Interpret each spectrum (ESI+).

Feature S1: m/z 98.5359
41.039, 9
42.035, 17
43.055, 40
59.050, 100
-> No annotation. Eluted at 21.0 min.

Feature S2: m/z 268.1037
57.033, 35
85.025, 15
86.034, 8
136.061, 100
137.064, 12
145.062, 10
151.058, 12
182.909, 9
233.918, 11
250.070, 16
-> Losses from the precursor: C5H8O4 to 136.061. Fragment formulas: 136.061 C5H6N5+, 57.033 C3H5O+. Tentatively Adenosine, Nc1ncnc2c1ncn2C1OC(CO)C(O)C1O or a related isomer (C10H13N5O4, [M+H]+). Likely class: Purine nucleosides. Estimated probability 0.62. Eluted at 12.7 min.
Candidates for C10H13N5O4 [M+H]+, with the chance of each: Adenosine, Nc1ncnc2c1ncn2C1OC(CO)C(O)C1O (0.26) | 2-(hydroxymethyl)-5-(2-imino-1H-purin-9-yl)oxolane-3,4-diol, N=c1nc2c(c[nH]1)ncn2C1OC(CO)C(O)C1O (0.11) | not listed (0.63)

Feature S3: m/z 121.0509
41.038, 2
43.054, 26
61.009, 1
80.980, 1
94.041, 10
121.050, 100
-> Losses from the precursor: HCN to 94.041. Ion formula C5H5N4+; adduct and structure open. Eluted at 13.5 min.

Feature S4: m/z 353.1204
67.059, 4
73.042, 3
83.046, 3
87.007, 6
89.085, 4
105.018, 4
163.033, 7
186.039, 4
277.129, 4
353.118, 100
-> Low-mass fragments fit 105.018 C3H5O4+, 87.007 C3H3O3+. Eluted at 19.6 min.

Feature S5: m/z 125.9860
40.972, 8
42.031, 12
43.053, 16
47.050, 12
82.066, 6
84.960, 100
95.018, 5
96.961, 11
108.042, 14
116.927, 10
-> Not annotated. Eluted at 10.6 min.

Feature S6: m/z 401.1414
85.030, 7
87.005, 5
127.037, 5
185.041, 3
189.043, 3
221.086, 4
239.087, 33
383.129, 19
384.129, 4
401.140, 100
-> Losses from the precursor: H2O to 383.129, C6H10O5 to 239.087. Assigned ions: 383.129 C16H24NaO9+, 239.087 C10H16NaO5+, 185.041 C6H10NaO5+, 127.037 C6H7O3+, 87.005 CH4NaO3+. Likely formula C16H26O10 ([M+Na]+, ion C16H26NaO10+). Estimated probability 0.76. Eluted at 21.2 min.

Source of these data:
Source: Fraxinus excelsior
MS platform: 6520 Q-TOF LC/MS (Agilent)
Run details: health: high susceptibility to ash dieback; material: leaf; genotype: tree genotype F; extract: 80% methanol
Data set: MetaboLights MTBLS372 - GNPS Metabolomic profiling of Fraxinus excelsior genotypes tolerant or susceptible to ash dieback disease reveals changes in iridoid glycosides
Keywords: Fraxinus excelsior
